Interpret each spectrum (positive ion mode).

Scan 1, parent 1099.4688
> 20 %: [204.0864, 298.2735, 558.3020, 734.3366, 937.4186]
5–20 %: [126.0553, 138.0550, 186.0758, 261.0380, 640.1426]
Ion formula probably C54H76NaO22+. This ion alone may not settle the call. Some main peaks are unassigned, so the spectrum may be mixed. RT 382 s.

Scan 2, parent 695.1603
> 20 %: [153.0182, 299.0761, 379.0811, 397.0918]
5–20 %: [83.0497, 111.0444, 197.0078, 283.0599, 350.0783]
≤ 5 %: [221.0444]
Low-mass fragments fit 111.0444 C6H7O2+, 83.0497 C5H7O+. RT 383 s.

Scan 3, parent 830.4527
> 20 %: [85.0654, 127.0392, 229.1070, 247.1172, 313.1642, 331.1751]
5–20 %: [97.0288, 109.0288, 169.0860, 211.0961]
Ion formula probably C41H68NO16+. RT 401 s.
Annotated peaks: 85.0654 = C5H9O+ | 97.0288 = C5H5O2+ | 109.0288 = C6H5O2+ | 127.0392 = C6H7O3+ | 169.0860 = C9H13O3+ | 229.1070 = C11H17O5+ | 331.1751 = C16H27O7+

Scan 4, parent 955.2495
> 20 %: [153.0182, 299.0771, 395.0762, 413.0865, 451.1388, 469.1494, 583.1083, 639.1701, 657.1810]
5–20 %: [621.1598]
Ion formula probably C45H47O23+. RT 401 s.
Annotated peaks: 299.0771 = C13H15O8+ | 395.0762 = C21H15O8+ | 413.0865 = C21H17O9+ | 451.1388 = C25H23O8+ | 469.1494 = C25H25O9+ | 583.1083 = C28H23O14+ | 621.1598 = C32H29O13+ | 657.1810 = C32H33O15+

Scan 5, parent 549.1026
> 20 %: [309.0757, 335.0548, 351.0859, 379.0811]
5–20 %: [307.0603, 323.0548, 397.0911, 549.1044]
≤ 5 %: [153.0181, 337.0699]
Ion formula probably C28H21O12+. RT 407 s.
Annotated peaks: 307.0603 = C18H11O5+ | 309.0757 = C18H13O5+ | 323.0548 = C18H11O6+ | 335.0548 = C19H11O6+ | 379.0811 = C21H15O7+ | 549.1044 = C28H21O12+ precursor

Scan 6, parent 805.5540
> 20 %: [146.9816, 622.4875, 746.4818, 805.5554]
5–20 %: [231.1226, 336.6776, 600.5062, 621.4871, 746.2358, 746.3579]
Likely the lipid PC 36:4 (C44H80NO8P, [M+Na]+). The selected precursor is its M+1 isotope peak. RT 413 s.

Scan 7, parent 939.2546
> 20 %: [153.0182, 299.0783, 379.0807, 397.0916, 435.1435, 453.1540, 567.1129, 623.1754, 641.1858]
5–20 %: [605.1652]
Likely formula C45H46O22 ([M+H]+, ion C45H47O22+). RT 413 s.
Annotated peaks: 299.0783 = C13H15O8+ | 397.0916 = C21H17O8+ | 435.1435 = C25H23O7+ | 453.1540 = C25H25O8+ | 567.1129 = C28H23O13+ | 605.1652 = C32H29O12+

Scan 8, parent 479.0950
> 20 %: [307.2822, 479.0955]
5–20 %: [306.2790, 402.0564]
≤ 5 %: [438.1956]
Ion formula probably C23H20NaO10+. This ion alone may not settle the call. RT 454 s.

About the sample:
Species: Mimosa
Mass spectrometer: Orbitrap Fusion
Study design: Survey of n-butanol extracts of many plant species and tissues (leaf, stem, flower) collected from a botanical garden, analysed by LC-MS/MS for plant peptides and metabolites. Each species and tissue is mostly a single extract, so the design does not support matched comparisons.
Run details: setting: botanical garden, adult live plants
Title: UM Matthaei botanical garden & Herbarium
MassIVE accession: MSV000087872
